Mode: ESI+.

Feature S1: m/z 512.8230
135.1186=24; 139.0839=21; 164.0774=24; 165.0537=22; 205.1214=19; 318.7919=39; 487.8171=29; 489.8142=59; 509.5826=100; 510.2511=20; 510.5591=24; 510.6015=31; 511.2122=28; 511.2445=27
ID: No confident formula. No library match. Retention 12.8 min.

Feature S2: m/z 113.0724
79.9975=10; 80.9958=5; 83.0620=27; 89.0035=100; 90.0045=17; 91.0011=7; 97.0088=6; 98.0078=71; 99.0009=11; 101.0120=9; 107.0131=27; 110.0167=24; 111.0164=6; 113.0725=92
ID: Precursor loses CH2O to 83.0620. No confident formula. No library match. Retention 12.9 min.

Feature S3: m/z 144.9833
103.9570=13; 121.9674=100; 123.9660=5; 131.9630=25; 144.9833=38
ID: Ion formula probably C5H2N2NaS+. This spectrum alone may not be enough to confirm it. Much of the strong signal is not assigned to this ion. Retention 12.9 min.

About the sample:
Acquired on: maXis 4G
Run type: blank
Dataset: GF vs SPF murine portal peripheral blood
